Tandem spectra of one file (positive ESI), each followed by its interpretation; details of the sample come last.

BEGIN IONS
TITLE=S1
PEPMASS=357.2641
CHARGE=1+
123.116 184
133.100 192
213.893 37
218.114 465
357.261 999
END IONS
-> Composition C18H38NaO5+; not identified further. This ion alone may not settle the call. Retention time: 12.4 min.

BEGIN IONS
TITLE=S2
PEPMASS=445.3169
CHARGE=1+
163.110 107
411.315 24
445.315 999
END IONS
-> Ion C22H46NaO7+, likely [M+Na]+ of C22H46O7; structure open. Class: Organooxygen compounds. This ion alone may not settle the call. Retention time: 12.8 min.

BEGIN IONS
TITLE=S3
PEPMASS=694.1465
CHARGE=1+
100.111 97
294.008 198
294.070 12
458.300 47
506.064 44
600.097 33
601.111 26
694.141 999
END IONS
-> Ion formula probably C36H31N3O6P3+. Retention time: 13.0 min.

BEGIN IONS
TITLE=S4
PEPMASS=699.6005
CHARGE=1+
83.086 88 C6H11+
85.087 143
85.100 53 C6H13+
97.101 165 C7H13+
105.000 236 C3H5O2S+
111.119 42
185.080 79 C9H13O4+
357.280 25
375.287 71
429.303 131 C24H45O4S+
508.351 31
559.269 36
682.372 13
699.598 999 precursor
END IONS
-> Ion C42H83O5S+, likely [M+H]+ of C42H82O5S; structure open. This scan alone may not settle the call. Retention time: 12.7 min.
Possible structures for C42H82O5S [M+H]+ (probability): octadecyl 3-(3-octadecoxy-3-oxopropyl)sulfinylpropanoate, CCCCCCCCCCCCCCCCCCOC(=O)CCS(=O)CCC(=O)OCCCCCCCCCCCCCCCCCC, p=0.27; not listed, p=0.73

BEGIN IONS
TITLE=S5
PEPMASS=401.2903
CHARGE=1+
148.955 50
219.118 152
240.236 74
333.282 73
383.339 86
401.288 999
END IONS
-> Composition C20H42NaO6+; not identified further. This ion alone may not settle the call. Retention time: 11.9 min.

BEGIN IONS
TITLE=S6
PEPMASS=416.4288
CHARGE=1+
91.055 129 C7H7+
100.110 28
308.174 89
416.425 999 precursor
END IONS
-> Ion formula probably C29H54N+. Class: Benzene and substituted derivatives. Retention time: 13.4 min.

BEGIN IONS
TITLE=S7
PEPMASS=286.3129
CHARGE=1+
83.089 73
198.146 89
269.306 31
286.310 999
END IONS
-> Ion formula probably C18H40NO+. Retention time: 12.1 min.

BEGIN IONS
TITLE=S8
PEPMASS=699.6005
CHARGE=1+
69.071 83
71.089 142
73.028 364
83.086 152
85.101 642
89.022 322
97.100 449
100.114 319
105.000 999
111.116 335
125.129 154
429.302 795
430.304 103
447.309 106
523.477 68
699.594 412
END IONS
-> Small ions: 85.101 C6H13+, 83.086 C6H11+. Retention time: 13.2 min.

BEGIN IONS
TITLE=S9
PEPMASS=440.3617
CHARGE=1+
76.075 85
89.059 284 C4H9O2+
133.086 372 C6H13O3+
161.094 92
177.110 141
239.148 75 C10H23O6+
283.115 47
283.175 999 C12H27O7+
423.332 213 C22H47O7+
424.335 179
END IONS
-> Tentatively CCCCCCCCCCOCCOCCOCCOCCOCCOCCO or a related isomer (C22H46O7, [M+NH4]+). Class: Organooxygen compounds. Retention time: 12.6 min.
Possible structures for C22H46O7 [M+NH4]+ (probability): CCCCCCCCCCOCCOCCOCCOCCOCCOCCO, p=0.42; CCCCCCCCC(C)OCCOCCOCCOCCOCCOCCO (in silico), p=0.05; CCCCCC(CCC)COCCOCCOCCOCCOCCOCCO, p=0.05; not listed, p=0.48

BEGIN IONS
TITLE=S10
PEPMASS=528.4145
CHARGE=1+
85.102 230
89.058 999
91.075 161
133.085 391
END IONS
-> Ion formula probably C26H58NO9+. Retention time: 12.5 min.

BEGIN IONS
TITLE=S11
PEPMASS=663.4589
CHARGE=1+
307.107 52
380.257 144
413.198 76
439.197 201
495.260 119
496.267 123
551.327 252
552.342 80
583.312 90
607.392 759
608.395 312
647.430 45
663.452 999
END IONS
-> Composition C42H64O4P+; not identified further. This scan alone may not settle the call. Retention time: 12.2 min.

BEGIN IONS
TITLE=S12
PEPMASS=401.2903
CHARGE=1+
151.148 208 C11H19+
324.208 18
401.287 999 precursor
END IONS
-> Ion C20H42NaO6+, likely [M+Na]+ of C20H42O6; structure open. This ion alone may not settle the call. Retention time: 12.1 min.

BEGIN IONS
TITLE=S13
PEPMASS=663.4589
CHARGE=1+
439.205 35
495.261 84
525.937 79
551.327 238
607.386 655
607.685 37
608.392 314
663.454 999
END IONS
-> Composition C42H64O4P+; not identified further. This scan alone may not settle the call. Retention time: 13.0 min.

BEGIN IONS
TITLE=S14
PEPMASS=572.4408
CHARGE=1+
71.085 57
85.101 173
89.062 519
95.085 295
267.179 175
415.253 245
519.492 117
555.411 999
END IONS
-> Composition C28H62NO10+; not identified further. Retention time: 12.8 min.

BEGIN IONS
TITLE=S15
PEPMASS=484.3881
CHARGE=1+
73.066 89
77.072 183
89.060 999 C4H9O2+
111.043 121 C6H7O2+
133.085 706 C6H13O3+
167.024 107
209.112 69
227.086 637
327.200 854 C14H31O8+
328.200 258
467.227 44
467.359 183
468.218 65
484.384 521 precursor
END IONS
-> Tentatively CCCCCCCCCCOCCOCCOCCOCCOCCOCCOCCO or a related isomer (C24H50O8, [M+NH4]+). Retention time: 12.2 min.
Possible structures for C24H50O8 [M+NH4]+ (probability): CCCCCCCCCCOCCOCCOCCOCCOCCOCCOCCO, p=0.45; CCCCCC(CCC)COCCOCCOCCOCCOCCOCCOCCO, p=0.06; CC(C)CCCCCCCOCCOCCOCCOCCOCCOCCOCCO, p=0.03; not listed, p=0.46

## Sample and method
MS platform: 6560 Q-TOF LC/MS
Study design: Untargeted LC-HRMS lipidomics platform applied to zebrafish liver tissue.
This injection: run type: pooled QC
Title: Lipidomics of zebrafish liver tissues
Repository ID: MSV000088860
